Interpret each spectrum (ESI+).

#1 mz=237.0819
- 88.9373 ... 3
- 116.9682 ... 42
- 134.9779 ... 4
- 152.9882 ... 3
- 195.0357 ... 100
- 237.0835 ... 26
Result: Probably not a sample metabolite as such: calcium adduct ion, CaC8H21O3S+. It comes off at 7.4 min.

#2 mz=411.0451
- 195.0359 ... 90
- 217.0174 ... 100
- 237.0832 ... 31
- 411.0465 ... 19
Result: Ranked ion formulas (unconfirmed): C11H15N4O11S+ 0.10. It comes off at 7.4 min.

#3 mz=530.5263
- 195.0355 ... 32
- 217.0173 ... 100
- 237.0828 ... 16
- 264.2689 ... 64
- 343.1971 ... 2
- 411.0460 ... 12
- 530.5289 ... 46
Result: Tentative composition C36H68NO+. This scan alone may not settle the call. Much of the strong signal is not assigned to this ion. It comes off at 7.4 min.

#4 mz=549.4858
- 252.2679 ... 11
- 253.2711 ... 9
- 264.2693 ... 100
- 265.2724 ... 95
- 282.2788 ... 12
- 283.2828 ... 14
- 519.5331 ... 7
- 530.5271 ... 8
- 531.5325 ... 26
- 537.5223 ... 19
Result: Tentative composition C35H65O4+. Another ion of the same compound would help confirm this. It comes off at 7.4 min.

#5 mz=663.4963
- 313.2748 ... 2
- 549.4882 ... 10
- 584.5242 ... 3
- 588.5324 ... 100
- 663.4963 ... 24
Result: Tentative composition C41H68NaO5+. Another ion of the same compound would help confirm this. Much of the strong signal is not assigned to this ion. It comes off at 7.4 min.

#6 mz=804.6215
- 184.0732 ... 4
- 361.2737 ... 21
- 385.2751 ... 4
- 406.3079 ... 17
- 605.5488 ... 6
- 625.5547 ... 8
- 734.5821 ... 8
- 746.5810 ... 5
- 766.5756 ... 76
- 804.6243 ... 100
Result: Tentative composition C46H88NNaO6P+. Another ion of the same compound would help confirm this. It comes off at 7.4 min.

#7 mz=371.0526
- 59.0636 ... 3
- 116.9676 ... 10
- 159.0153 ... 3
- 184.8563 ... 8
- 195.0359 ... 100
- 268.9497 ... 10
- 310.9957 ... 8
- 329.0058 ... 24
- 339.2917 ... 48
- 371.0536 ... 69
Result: Reads as metal adduct ion. This scan alone may not settle the call. It comes off at 7.5 min.

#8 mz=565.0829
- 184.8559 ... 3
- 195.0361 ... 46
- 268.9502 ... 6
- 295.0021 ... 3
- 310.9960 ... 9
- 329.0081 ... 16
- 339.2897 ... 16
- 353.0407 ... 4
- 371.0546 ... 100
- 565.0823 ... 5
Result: Ranked ion formulas (unconfirmed): C16H27N2O16P2+ 0.14. It comes off at 7.5 min.

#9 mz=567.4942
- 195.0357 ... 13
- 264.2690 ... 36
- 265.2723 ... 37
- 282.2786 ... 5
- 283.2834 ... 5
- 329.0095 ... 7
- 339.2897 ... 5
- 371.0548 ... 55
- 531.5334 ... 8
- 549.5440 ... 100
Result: Composition C35H67O5+; not identified further. This scan alone may not settle the call. Much of the strong signal is not assigned to this ion. It comes off at 7.5 min.

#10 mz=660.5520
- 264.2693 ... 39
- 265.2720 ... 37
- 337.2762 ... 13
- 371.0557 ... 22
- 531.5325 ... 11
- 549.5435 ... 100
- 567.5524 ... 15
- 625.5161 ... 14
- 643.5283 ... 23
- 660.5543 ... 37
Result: Tentative composition C41H74NO5+. This scan alone may not settle the call. It comes off at 7.5 min.

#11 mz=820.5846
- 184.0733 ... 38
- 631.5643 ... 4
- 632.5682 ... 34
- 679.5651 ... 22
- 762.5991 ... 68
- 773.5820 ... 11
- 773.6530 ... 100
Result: Tentative composition C47H83NO8P+. It comes off at 7.5 min.

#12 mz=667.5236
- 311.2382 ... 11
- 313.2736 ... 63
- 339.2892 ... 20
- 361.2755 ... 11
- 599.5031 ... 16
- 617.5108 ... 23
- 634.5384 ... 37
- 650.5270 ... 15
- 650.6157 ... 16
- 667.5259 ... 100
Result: Tentative composition C43H71O5+. It comes off at 7.5 min.
Fragment ions: m/z 311.2382 C22H31O+; m/z 313.2736 C19H37O3+; m/z 339.2892 C21H39O3+; m/z 361.2755 C23H37O3+; m/z 599.5031 C39H67O4+ loss of C4H4O; m/z 617.5108 C39H69O5+ loss of C4H2; m/z 650.5270 C43H70O4+•; m/z 667.5259 C43H71O5+ precursor

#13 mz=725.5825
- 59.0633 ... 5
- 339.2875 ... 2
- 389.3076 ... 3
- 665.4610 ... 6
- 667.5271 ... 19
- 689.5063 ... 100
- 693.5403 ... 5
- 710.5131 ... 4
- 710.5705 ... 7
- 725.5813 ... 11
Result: Composition C45H77N2O5+; not identified further. Another ion of the same compound would help confirm this. Much of the strong signal is not assigned to this ion. It comes off at 7.5 min.

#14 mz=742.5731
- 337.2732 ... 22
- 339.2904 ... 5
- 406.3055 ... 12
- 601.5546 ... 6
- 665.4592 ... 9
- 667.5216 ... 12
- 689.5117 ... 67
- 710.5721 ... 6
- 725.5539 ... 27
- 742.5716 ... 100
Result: Tentative composition C42H81NO7P+. This scan alone may not settle the call. It comes off at 7.5 min.

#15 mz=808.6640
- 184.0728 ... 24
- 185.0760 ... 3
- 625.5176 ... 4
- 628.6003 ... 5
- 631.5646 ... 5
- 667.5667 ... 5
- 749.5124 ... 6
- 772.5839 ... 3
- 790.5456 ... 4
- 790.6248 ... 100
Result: Tentative composition C48H90NO8+. This scan alone may not settle the call. It comes off at 7.5 min.

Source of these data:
Organism or sample type: Rattus norvegicus
Preparation in this study: Lipid extraction from supraspinatus muscle.
Study design: Rats received bilateral rotator cuff tears of the supraspinatus muscle. Muscle lipidomes were profiled at 0, 10, 30 and 60 days after surgery to follow changes over time.
Material: supraspinatus muscle
Health: rotator cuff tear
Setting: right shoulder
Time: 0 days after surgery
Project: Metabolomics Workbench ST000666 - GNPS - Rat Rotator Cuff Lipidomics
MassIVE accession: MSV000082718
